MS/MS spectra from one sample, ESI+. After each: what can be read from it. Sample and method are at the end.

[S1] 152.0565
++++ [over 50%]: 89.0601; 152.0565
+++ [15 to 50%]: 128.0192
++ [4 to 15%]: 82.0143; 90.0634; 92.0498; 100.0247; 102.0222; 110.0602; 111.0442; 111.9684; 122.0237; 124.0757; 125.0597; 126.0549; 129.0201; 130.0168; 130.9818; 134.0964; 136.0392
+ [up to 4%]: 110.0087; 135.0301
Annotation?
Tentative composition C5H6N5O+. tR 23 s.

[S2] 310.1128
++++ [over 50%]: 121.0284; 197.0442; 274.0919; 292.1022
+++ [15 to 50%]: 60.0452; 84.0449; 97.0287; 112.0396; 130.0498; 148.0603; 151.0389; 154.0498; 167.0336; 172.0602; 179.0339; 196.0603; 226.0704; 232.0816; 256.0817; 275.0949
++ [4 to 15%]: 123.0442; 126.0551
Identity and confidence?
[M+H]+ of C11H19NO9; best candidate, uncertain: N-acetylneuraminate, CC(=O)NC1C(O)CC(O)(C(=O)O)OC1C(O)C(O)CO. Likely class: Organooxygen compounds. Confidence 0.62. tR 18 s.
Peak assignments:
- 292.1022 C11H18NO8+
- 274.0919 C11H16NO7+
- 256.0817 C11H14NO6+
- 232.0816 C9H14NO6+
- 226.0704 C10H12NO5+
- 197.0442 C9H9O5+
- 196.0603 C9H10NO4+
- 179.0339 C9H7O4+
- 172.0602 C7H10NO4+
- 167.0336 C8H7O4+
- 154.0498 C7H8NO3+
- 151.0389 C8H7O3+
- 148.0603 C5H10NO4+
- 130.0498 C5H8NO3+
- 126.0551 C6H8NO2+
- 123.0442 C7H7O2+
- 121.0284 C7H5O2+
- 112.0396 C5H6NO2+
- 97.0287 C5H5O2+
- 84.0449 C4H6NO+
- 60.0452 C2H6NO+
Ranked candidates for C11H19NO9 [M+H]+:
- N-acetylneuraminate, CC(=O)NC1C(O)CC(O)(C(=O)O)OC1C(O)C(O)CO: 0.62
- Aceneuramic acid, CC(=O)NC(C(O)CC(=O)C(=O)O)C(O)C(O)C(O)CO: 0.08
- CC(=O)NC(C(O)C(O)CO)C1OC(O)(C(=O)O)CC1O: 0.04
- CC(=O)NC1C(O)CC2(OC1C(O)C(O)CO)OC2(O)O: 0.03
- something else: 0.23

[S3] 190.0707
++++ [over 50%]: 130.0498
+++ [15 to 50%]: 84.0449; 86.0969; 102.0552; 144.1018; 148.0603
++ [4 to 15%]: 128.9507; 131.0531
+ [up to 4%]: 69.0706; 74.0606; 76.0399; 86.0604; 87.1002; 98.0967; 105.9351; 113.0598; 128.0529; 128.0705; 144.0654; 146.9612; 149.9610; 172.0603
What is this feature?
[M+H]+ of C7H11NO5; best candidate, uncertain: N-acetyl-dl-glutamic acid, CC(=O)NC(CCC(=O)O)C(=O)O. Likely class: Carboxylic acids and derivatives. Confidence 0.60. tR 22 s.
Peak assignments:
- 148.0603 C5H10NO4+
- 130.0498 C5H8NO3+
- 102.0552 C4H8NO2+
- 84.0449 C4H6NO+
Ranked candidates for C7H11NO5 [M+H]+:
- N-acetyl-dl-glutamic acid, CC(=O)NC(CCC(=O)O)C(=O)O: 0.60
- something else: 0.40

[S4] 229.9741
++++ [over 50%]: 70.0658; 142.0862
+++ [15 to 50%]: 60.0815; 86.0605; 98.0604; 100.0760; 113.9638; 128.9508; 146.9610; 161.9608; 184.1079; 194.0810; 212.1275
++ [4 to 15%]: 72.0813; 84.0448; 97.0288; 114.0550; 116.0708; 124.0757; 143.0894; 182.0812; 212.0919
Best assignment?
Reads as inorganic or metal-containing ion. This scan alone may not settle the call. Confidence 0.78. tR 19 s.

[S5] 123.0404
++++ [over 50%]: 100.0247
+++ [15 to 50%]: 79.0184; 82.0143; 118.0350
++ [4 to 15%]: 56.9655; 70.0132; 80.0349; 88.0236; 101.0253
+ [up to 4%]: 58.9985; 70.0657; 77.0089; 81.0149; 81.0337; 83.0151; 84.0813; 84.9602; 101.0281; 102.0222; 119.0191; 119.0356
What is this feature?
Probably not a sample metabolite as such: magnesium adduct ion, MgC4H7N2O+. Confidence 0.60. tR 13 s.

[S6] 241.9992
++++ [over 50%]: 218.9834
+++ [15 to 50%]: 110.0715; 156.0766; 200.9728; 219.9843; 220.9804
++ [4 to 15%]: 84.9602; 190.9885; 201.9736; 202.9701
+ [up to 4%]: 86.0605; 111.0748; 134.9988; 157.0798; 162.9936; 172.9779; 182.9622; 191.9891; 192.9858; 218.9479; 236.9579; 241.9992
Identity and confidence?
Reads as inorganic or metal-containing ion. Confidence 0.80. tR 12 s.

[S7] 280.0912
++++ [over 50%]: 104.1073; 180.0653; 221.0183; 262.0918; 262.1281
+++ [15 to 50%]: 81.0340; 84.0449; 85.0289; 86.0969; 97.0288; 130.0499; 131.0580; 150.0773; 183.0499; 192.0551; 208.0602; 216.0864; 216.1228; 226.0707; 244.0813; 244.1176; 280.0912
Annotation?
The ion is C8H20NNaO6P+. This scan alone may not settle the call. tR 14 s.

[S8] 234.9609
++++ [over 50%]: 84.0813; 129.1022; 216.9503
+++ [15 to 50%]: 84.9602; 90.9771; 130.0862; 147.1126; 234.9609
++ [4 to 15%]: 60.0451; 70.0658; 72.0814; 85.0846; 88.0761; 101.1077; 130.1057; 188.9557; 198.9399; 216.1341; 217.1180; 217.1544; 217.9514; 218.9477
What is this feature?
Precursor loses H2O to 216.9503. tR 12 s.

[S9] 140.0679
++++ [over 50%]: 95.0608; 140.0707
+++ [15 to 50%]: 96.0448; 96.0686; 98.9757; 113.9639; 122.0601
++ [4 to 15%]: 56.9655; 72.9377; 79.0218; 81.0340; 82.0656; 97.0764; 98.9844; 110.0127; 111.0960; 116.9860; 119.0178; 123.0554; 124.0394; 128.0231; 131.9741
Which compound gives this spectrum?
Fragments with one fitting formula: 96.0448 C5H6NO+, 95.0608 C5H7N2+. tR 15 s.

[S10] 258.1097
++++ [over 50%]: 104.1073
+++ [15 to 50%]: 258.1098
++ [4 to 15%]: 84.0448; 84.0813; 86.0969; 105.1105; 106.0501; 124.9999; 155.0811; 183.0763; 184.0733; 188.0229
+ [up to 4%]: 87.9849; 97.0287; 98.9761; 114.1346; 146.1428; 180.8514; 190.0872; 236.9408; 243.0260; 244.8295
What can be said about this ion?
Candidate ion formulas, none certain: C8H21NO6P+ (53% of fragment height). Top candidate: [M+H]+ of C8H20NO6P. Under C8H21NO6P+: peaks explained: 184.0733 C5H15NO4P+, 124.9999 C2H6O4P+, 106.0501 C3H8NO3+, 104.1073 C5H14NO+, 86.0969 C5H12N+, 84.0813 C5H10N+, 84.0448 C4H6NO+. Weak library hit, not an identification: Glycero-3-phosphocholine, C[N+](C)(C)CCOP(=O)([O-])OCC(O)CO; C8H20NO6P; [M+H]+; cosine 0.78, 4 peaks. tR 18 s.

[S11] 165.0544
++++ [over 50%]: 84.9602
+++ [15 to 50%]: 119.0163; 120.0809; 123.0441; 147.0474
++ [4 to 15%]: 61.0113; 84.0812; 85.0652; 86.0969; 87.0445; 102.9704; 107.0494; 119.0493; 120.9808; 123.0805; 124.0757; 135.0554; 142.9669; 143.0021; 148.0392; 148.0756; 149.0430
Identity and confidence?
Precursor loses C2H2O to 123.0441. Fragments with one fitting formula: 123.0441 C7H7O2+, 107.0494 C7H7O+, 87.0445 C4H7O2+, 85.0652 C5H9O+. tR 22 s.

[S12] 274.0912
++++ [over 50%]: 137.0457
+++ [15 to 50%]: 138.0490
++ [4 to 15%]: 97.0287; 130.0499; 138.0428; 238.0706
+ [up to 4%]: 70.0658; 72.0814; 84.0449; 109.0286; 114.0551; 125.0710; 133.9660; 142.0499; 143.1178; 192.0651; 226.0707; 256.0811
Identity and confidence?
Tentative composition C11H16NO7+. This scan alone may not settle the call. tR 19 s.

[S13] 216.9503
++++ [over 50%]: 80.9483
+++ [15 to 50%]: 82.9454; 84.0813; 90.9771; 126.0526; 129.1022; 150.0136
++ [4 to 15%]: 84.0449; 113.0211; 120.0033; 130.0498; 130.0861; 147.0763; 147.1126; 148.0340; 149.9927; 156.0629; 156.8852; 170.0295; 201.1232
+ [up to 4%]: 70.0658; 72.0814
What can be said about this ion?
Unassigned. tR 13 s.

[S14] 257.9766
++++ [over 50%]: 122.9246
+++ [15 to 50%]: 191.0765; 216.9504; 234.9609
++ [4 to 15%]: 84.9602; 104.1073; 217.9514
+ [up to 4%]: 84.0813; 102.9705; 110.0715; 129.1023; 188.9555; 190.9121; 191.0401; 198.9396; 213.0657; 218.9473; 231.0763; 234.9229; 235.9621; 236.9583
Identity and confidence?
Reads as inorganic or metal-containing ion. This scan alone may not settle the call. Confidence 0.78. tR 13 s.

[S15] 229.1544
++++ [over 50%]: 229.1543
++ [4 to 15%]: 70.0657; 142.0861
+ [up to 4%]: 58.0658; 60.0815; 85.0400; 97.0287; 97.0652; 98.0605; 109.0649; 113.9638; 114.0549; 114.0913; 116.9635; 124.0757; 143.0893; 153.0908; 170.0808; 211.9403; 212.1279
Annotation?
[M]+ of C11H21N2O3; best candidate, uncertain: Tmap, CC(C(=O)N1CCCC1C(=O)[O-])[N+](C)(C)C. Likely class: Carboxylic acids and derivatives. Confidence 0.69. tR 23 s.
Peak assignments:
- 229.1543 precursor
- 212.1279 C11H18NO3+
- 170.0808 C8H12NO3+
- 153.0908 C9H13O2+
- 142.0861 C7H12NO2+
- 124.0757 C7H10NO+
- 114.0549 C5H8NO2+
- 109.0649 C7H9O+
- 98.0605 C5H8NO+
- 97.0652 C6H9O+
- 97.0287 C5H5O2+
- 85.0400 C3H5N2O+
- 70.0657 C4H8N+
- 60.0815 C3H10N+
- 58.0658 C3H8N+
Ranked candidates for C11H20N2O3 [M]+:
- Tmap, CC(C(=O)N1CCCC1C(=O)[O-])[N+](C)(C)C: 0.69
- something else: 0.31

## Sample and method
Organism or sample type: Homo sapiens
MS platform: Q Exactive
Study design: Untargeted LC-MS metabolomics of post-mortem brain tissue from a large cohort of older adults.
Sample metadata: material: brain tissue
Project: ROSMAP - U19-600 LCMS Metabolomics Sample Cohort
